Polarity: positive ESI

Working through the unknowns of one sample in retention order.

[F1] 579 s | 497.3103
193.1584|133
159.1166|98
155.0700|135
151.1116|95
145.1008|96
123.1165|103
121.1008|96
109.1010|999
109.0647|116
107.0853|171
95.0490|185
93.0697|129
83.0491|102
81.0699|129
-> Ion C27H45O8+, likely [M+H]+ of C27H44O8; structure open. Estimated probability 0.85.
Peaks: 81.0699 C6H9+; 83.0491 C5H7O+; 93.0697 C7H9+; 95.0490 C6H7O+; 107.0853 C8H11+; 109.0647 C7H9O+; 109.1010 C8H13+; 123.1165 C9H15+; 151.1116 C10H15O+; 155.0700 C8H11O3+; 159.1166 C12H15+; 193.1584 C13H21O+

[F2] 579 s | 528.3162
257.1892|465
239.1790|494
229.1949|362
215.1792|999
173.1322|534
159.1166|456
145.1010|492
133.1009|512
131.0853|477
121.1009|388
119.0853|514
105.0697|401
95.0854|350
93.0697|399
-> Best ion formula, uncertain: C27H46NO9+. Estimated probability 0.60.
Peaks: 93.0697 C7H9+; 95.0854 C7H11+; 105.0697 C8H9+; 119.0853 C9H11+; 131.0853 C10H11+; 159.1166 C12H15+; 173.1322 C13H17+; 215.1792 C16H23+; 229.1949 C17H25+; 239.1790 C18H23+; 257.1892 C18H25O+

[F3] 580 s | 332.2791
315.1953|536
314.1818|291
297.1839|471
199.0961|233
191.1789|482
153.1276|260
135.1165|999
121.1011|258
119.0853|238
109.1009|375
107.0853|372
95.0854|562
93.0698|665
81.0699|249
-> Ion C18H38NO4+, likely [M+NH4]+ of C18H34O4; structure open. Estimated probability 0.83.
Peaks: 81.0699 C6H9+; 93.0698 C7H9+; 95.0854 C7H11+; 107.0853 C8H11+; 109.1009 C8H13+; 119.0853 C9H11+; 135.1165 C10H15+ (C8H23NO4 lost); 153.1276 C10H17O+ (C8H21NO3 lost)

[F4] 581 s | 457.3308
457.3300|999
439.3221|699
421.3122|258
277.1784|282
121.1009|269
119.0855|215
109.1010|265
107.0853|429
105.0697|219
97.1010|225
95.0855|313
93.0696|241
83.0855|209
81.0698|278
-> Ion formula C29H45O4+; adduct and structure open. Estimated probability 1.00.
Peaks: 81.0698 C6H9+; 83.0855 C6H11+; 93.0696 C7H9+; 95.0855 C7H11+; 97.1010 C7H13+; 105.0697 C8H9+; 107.0853 C8H11+; 109.1010 C8H13+; 119.0855 C9H11+; 277.1784 C17H25O3+ (C12H20O lost); 457.3300 C29H45O4+ (precursor)

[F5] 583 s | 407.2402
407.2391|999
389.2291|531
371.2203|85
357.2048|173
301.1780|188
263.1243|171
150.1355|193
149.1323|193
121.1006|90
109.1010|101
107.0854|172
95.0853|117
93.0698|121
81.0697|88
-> Ion C21H36NaO6+, likely [M+Na]+ of C21H36O6; structure open. Estimated probability 0.84.
Peaks: 81.0697 C6H9+; 93.0698 C7H9+; 95.0853 C7H11+; 107.0854 C8H11+; 109.1010 C8H13+; 149.1323 C11H17+; 263.1243 C13H20NaO4+ (C8H16O2 lost); 389.2291 C21H34NaO5+ (H2O lost); 407.2391 C21H36NaO6+ (precursor)

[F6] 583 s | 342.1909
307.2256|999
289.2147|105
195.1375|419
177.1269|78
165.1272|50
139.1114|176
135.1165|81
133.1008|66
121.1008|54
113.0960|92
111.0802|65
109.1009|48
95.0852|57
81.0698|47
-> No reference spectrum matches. Formula: undetermined. Losses from the precursor: C8H13NO5 to 139.1114. Fragments with one fitting formula: 139.1114 C9H15O+, 135.1165 C10H15+, 113.0960 C7H13O+, 111.0802 C7H11O+, 95.0852 C7H11+.

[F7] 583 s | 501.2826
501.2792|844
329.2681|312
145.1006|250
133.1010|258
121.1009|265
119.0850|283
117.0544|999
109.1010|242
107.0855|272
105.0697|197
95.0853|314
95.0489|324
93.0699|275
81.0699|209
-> A weak lead: LPG 16:0;O, C22H45O10P, [M+H]+. A better scan would help confirm this. Estimated probability 0.56.
Peaks: 81.0699 C6H9+; 93.0699 C7H9+; 95.0489 C6H7O+; 95.0853 C7H11+; 105.0697 C8H9+; 107.0855 C8H11+; 109.1010 C8H13+; 117.0544 C5H9O3+; 119.0850 C9H11+; 329.2681 C19H37O4+ (C3H9O6P lost); 501.2792 C22H46O10P+ (precursor)

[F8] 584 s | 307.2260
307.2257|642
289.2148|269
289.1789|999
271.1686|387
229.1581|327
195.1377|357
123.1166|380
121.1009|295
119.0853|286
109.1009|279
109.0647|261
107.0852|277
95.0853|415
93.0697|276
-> Ion formula C19H31O3+; adduct and structure open. Estimated probability 1.00.
Peaks: 93.0697 C7H9+; 95.0853 C7H11+; 107.0852 C8H11+; 109.0647 C7H9O+ (C12H22O2 lost); 109.1009 C8H13+ (C11H18O3 lost); 119.0853 C9H11+ (C10H20O3 lost); 123.1166 C9H15+ (C10H16O3 lost); 195.1377 C12H19O2+ (C7H12O lost); 229.1581 C16H21O+ (C3H10O2 lost); 289.2148 C19H29O2+ (H2O lost); 307.2257 C19H31O3+ (precursor)

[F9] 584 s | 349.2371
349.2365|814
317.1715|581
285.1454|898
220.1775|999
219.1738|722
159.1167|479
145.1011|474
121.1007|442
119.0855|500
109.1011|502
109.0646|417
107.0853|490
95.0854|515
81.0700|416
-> Ion formula C21H33O4+; adduct and structure open. Estimated probability 1.00.
Peaks: 81.0700 C6H9+; 95.0854 C7H11+; 107.0853 C8H11+; 109.0646 C7H9O+; 109.1011 C8H13+; 119.0855 C9H11+; 159.1167 C12H15+ (C9H18O4 lost); 219.1738 C15H23O+ (C6H10O3 lost); 349.2365 C21H33O4+ (precursor)

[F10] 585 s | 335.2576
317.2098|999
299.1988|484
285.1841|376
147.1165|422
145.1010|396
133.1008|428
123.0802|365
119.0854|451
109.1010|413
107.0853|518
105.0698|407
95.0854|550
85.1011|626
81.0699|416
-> Ion formula C21H35O3+; adduct and structure open. Estimated probability 1.00.
Peaks: 81.0699 C6H9+; 85.1011 C6H13+; 95.0854 C7H11+; 105.0698 C8H9+; 107.0853 C8H11+; 109.1010 C8H13+; 119.0854 C9H11+; 123.0802 C8H11O+; 147.1165 C11H15+ (C10H20O3 lost)

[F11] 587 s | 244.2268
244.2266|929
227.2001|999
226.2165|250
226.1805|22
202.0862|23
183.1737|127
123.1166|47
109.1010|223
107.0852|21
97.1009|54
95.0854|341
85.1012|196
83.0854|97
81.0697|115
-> Tentatively N-lauroylethanolamine, CCCCCCCCCCCC(=O)NCCO or a related isomer (C14H29NO2, [M+H]+). Likely class: Organonitrogen compounds. Estimated probability 0.52.
Possible structures for C14H29NO2 [M+H]+ (probability): N-lauroylethanolamine, CCCCCCCCCCCC(=O)NCCO: 0.52; N-(3-hydroxypropyl)undecanamide, CCCCCCCCCCC(=O)NCCCO: 0.11; 2-aminoethyl dodecanoate, CCCCCCCCCCCC(=O)OCCN: 0.05; none of these: 0.32
Peaks: 81.0697 C6H9+ (C8H21NO2 lost); 83.0854 C6H11+ (C8H19NO2 lost); 85.1012 C6H13+ (C8H17NO2 lost); 95.0854 C7H11+ (C7H19NO2 lost); 97.1009 C7H13+ (C7H17NO2 lost); 109.1010 C8H13+ (C6H17NO2 lost); 123.1166 C9H15+ (C5H15NO2 lost); 183.1737 C12H23O+ (C2H7NO lost); 226.2165 C14H28NO+ (H2O lost); 227.2001 C14H27O2+ (NH3 lost); 244.2266 C14H30NO2+ (precursor)

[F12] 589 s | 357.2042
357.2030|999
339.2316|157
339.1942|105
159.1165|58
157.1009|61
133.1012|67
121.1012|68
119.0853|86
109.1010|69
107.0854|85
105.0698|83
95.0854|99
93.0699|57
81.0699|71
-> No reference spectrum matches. Formula: undetermined. Losses from the precursor: H2O to 339.1942. Fragments with one fitting formula: 159.1165 C12H15+, 157.1009 C12H13+, 119.0853 C9H11+, 109.1010 C8H13+, 107.0854 C8H11+, 105.0698 C8H9+, 95.0854 C7H11+, 93.0699 C7H9+, 81.0699 C6H9+.

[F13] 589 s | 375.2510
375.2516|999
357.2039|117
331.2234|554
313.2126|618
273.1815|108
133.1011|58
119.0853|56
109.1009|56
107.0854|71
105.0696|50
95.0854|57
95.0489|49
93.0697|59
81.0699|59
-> Best ion formula, uncertain: C21H36NaO4+. This ion alone may not settle the call. Estimated probability 0.72.
Peaks: 81.0699 C6H9+; 93.0697 C7H9+; 95.0489 C6H7O+; 95.0854 C7H11+; 105.0696 C8H9+; 107.0854 C8H11+; 109.1009 C8H13+; 119.0853 C9H11+; 273.1815 C16H26NaO2+ (C5H10O2 lost); 313.2126 C19H30NaO2+ (C2H6O2 lost); 331.2234 C19H32NaO3+ (C2H4O lost); 375.2516 C21H36NaO4+ (precursor)

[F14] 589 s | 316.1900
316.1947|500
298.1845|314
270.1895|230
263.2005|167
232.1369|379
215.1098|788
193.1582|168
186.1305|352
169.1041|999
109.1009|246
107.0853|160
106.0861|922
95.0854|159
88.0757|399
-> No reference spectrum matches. Formula: undetermined. Fragments with one fitting formula: 109.1009 C8H13+, 107.0853 C8H11+, 106.0861 C4H12NO2+, 95.0854 C7H11+, 88.0757 C4H10NO+.

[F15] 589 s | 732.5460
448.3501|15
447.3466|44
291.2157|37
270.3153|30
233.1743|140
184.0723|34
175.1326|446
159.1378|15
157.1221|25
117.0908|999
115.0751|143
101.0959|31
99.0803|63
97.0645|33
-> Likely PPG (12), CC(O)COC(C)COC(C)COC(C)COC(C)COC(C)COC(C)COC(C)COC(C)COC(C)COC(C)COC(C)CO (C36H74O13, [M+NH4]+). Likely class: Organooxygen compounds. Estimated probability 0.89.
Possible structures for C36H74O13 [M+NH4]+ (probability): PPG (12), CC(O)COC(C)COC(C)COC(C)COC(C)COC(C)COC(C)COC(C)COC(C)COC(C)COC(C)COC(C)CO: 0.89; none of these: 0.11
Peaks: 99.0803 C6H11O+; 115.0751 C6H11O2+; 117.0908 C6H13O2+; 175.1326 C9H19O3+; 233.1743 C12H25O4+

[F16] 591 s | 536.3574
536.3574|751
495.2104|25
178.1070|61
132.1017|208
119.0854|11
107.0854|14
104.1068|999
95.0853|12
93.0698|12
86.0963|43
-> Ion formula C30H50NO7+; adduct and structure open. A better scan would help confirm this. Estimated probability 0.97.
Peaks: 86.0963 C5H12N+; 104.1068 C5H14NO+; 132.1017 C6H14NO2+; 178.1070 C7H16NO4+; 536.3574 C30H50NO7+ (precursor)

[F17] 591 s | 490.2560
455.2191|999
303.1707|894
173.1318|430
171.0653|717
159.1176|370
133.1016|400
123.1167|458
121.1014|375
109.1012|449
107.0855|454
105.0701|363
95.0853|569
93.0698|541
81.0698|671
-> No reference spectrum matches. Formula: undetermined. Losses from the precursor: H2O + NH3 to 455.2191. Fragments with one fitting formula: 173.1318 C13H17+, 171.0653 C8H11O4+, 123.1167 C9H15+, 109.1012 C8H13+, 107.0855 C8H11+, 105.0701 C8H9+, 95.0853 C7H11+, 93.0698 C7H9+, 81.0698 C6H9+.

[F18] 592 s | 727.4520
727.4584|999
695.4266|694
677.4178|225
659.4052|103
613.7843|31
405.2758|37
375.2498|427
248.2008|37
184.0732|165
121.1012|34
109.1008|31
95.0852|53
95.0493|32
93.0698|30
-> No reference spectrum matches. Formula: undetermined. Losses from the precursor: CH4O to 695.4266. Fragments with one fitting formula: 95.0852 C7H11+.

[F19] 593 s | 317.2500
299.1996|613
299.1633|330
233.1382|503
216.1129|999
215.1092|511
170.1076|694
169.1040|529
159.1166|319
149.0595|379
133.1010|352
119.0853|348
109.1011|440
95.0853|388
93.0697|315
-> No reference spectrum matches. Formula: undetermined. Fragments with one fitting formula: 109.1011 C8H13+, 95.0853 C7H11+, 93.0697 C7H9+.

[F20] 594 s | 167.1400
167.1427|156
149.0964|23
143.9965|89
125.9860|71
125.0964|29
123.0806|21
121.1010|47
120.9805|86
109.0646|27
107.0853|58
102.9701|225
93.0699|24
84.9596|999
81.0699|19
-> Best ion formula, uncertain: C11H19O+. Some main peaks are unassigned, so the spectrum may be mixed.

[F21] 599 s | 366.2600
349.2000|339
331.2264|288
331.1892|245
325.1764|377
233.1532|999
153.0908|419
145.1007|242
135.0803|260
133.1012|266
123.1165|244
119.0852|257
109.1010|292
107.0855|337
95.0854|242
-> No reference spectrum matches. Formula: undetermined. Fragments with one fitting formula: 153.0908 C9H13O2+, 135.0803 C9H11O+, 123.1165 C9H15+, 119.0852 C9H11+, 109.1010 C8H13+, 107.0855 C8H11+, 95.0854 C7H11+.

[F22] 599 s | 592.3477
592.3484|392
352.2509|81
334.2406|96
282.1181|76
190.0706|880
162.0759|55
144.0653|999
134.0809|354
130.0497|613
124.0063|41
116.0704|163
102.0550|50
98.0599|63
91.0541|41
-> Best ion formula, uncertain: C32H50NO9+. A better scan would help confirm this. Estimated probability 0.74.
Peaks: 91.0541 C7H7+; 98.0599 C5H8NO+; 102.0550 C4H8NO2+; 116.0704 C5H10NO2+; 130.0497 C5H8NO3+; 134.0809 C5H12NO3+; 144.0653 C6H10NO3+; 162.0759 C6H12NO4+; 190.0706 C7H12NO5+; 282.1181 C10H20NO8+; 592.3484 C32H50NO9+ (precursor)

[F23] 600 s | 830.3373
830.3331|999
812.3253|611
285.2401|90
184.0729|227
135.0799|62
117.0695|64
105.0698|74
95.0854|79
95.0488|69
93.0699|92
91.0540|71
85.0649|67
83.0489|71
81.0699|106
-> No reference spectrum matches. Formula: undetermined. Losses from the precursor: H2O to 812.3253. Fragments with one fitting formula: 135.0799 C9H11O+, 117.0695 C9H9+, 105.0698 C8H9+, 95.0854 C7H11+, 95.0488 C6H7O+, 93.0699 C7H9+, 91.0540 C7H7+, 85.0649 C5H9O+, 83.0489 C5H7O+, 81.0699 C6H9+.

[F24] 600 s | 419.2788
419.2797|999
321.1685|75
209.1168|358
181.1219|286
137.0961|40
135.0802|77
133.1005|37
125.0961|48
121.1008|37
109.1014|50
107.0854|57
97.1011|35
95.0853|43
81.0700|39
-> Likely smenopyrone, CCc1oc(C(C)C(O)C(C)C2=C(C)C(=O)C(C)C(C(C)CC)O2)c(C)c(=O)c1C or a close isomer (C25H38O5, [M+H]+). Likely class: Prenol lipids. Estimated probability 0.76.
Possible structures for C25H38O5 [M+H]+ (probability): smenopyrone, CCc1oc(C(C)C(O)C(C)C2=C(C)C(=O)C(C)C(C(C)CC)O2)c(C)c(=O)c1C: 0.39; none of these: 0.61
Peaks: 81.0700 C6H9+; 95.0853 C7H11+; 97.1011 C7H13+; 107.0854 C8H11+; 109.1014 C8H13+; 125.0961 C8H13O+; 135.0802 C9H11O+; 137.0961 C9H13O+; 181.1219 C11H17O2+; 209.1168 C12H17O3+; 321.1685 C18H25O5+ (C7H14 lost); 419.2797 C25H39O5+ (precursor)

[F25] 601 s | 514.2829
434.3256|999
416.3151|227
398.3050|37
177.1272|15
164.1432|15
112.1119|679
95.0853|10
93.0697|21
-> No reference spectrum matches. Candidate ion formulas, none certain: C26H44NO7S+ 0.88. Assuming C26H44NO7S+: main product ions: 434.3256 C26H44NO4+, 416.3151 C26H42NO3+, 112.1119 C7H14N+. Losses from the precursor: SO3 to 434.3256.

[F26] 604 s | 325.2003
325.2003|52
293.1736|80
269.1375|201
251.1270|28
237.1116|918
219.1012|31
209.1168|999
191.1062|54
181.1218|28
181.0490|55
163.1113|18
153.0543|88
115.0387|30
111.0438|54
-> Ion C18H29O5+, likely [M+H]+ of C18H28O5; structure open. Estimated probability 0.84.
Peaks: 111.0438 C6H7O2+; 153.0543 C8H9O3+ (C10H20O2 lost); 181.0490 C9H9O4+ (C9H20O lost); 191.1062 C12H15O2+ (C6H14O3 lost); 209.1168 C12H17O3+ (C6H12O2 lost); 237.1116 C13H17O4+ (C5H12O lost); 269.1375 C14H21O5+ (C4H8 lost); 293.1736 C17H25O4+ (CH4O lost); 325.2003 C18H29O5+ (precursor)

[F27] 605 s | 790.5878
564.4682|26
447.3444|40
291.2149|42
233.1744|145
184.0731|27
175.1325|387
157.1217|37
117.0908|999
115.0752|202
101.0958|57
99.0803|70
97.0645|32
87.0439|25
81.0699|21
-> Likely CC(O)COC(C)COC(C)COC(C)COC(C)COC(C)COC(C)COC(C)COC(C)COC(C)COC(C)COC(C)COC(C)CO (C39H80O14, [M+NH4]+). Likely class: Organooxygen compounds. Estimated probability 0.76.
Possible structures for C39H80O14 [M+NH4]+ (probability): CC(O)COC(C)COC(C)COC(C)COC(C)COC(C)COC(C)COC(C)COC(C)COC(C)COC(C)COC(C)COC(C)CO: 0.76; none of these: 0.24
Peaks: 99.0803 C6H11O+; 101.0958 C6H13O+; 115.0752 C6H11O2+; 117.0908 C6H13O2+; 175.1325 C9H19O3+; 233.1744 C12H25O4+

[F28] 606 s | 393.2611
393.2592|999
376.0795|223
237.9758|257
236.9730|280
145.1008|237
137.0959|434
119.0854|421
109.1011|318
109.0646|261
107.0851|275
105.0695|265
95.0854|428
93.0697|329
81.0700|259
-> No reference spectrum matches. Formula: undetermined. Fragments with one fitting formula: 137.0959 C9H13O+, 119.0854 C9H11+, 109.1011 C8H13+, 109.0646 C7H9O+, 107.0851 C8H11+, 105.0695 C8H9+, 95.0854 C7H11+, 93.0697 C7H9+, 81.0700 C6H9+.

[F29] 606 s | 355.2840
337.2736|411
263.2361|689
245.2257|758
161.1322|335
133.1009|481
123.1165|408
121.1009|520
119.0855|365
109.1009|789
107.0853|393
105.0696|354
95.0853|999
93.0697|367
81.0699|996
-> Ion C21H39O4+, likely [M+H]+ of C21H38O4; structure open. Estimated probability 0.93.
Peaks: 81.0699 C6H9+; 93.0697 C7H9+; 95.0853 C7H11+; 105.0696 C8H9+; 107.0853 C8H11+; 109.1009 C8H13+; 119.0855 C9H11+; 123.1165 C9H15+; 161.1322 C12H17+ (C9H22O4 lost); 245.2257 C18H29+ (C3H10O4 lost); 263.2361 C18H31O+ (C3H8O3 lost); 337.2736 C21H37O3+ (H2O lost)
